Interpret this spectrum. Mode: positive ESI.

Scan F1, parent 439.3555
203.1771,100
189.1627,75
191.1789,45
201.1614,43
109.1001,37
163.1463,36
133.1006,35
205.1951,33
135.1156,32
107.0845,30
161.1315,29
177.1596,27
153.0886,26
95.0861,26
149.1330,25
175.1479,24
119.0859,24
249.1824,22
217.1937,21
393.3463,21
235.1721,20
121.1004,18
Composition C30H47O2+; not identified further. A better scan would help confirm this. RT 11.3 min.
Chance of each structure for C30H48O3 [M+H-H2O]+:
  Betulinic Acid, C=C(C)C1CCC2(C(=O)O)CCC3(C)C(CCC4C5(C)CCC(O)C(C)(C)C5CCC43C)C12 0.16
  Oleanolic acid, CC1(C)CCC2(C(=O)O)CCC3(C)C(=CCC4C5(C)CCC(O)C(C)(C)C5CCC43C)C2C1 0.06
  C=C1C(C)CCC2(C(=O)O)CCC3(C)C(CCC4C5(C)CCC(O)C(C)(C)C5CCC43C)C12 0.03
  Maprounic acid, CC1(C)CCC2(C(=O)O)CC=C3C(C)(CCC4C3(C)CCC3C(C)(C)C(O)CCC43C)C2C1 0.03
  none of these 0.72
Fragment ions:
  95.0861: C7H11+
  107.0845: C8H11+
  109.1001: C8H13+
  119.0859: C9H11+
  121.1004: C9H13+
  133.1006: C10H13+
  135.1156: C10H15+
  149.1330: C11H17+
  161.1315: C12H17+
  163.1463: C12H19+
  175.1479: C13H19+
  189.1627: C14H21+
  191.1789: C14H23+
  201.1614: C15H21+
  203.1771: C15H23+
  205.1951: C15H25+
  217.1937: C16H25+
  249.1824: C16H25O2+

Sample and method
Source: Homo sapiens
MS platform: maXis
Study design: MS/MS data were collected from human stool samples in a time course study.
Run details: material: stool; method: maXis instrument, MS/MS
Data set: Human Stool Study from Human Stool
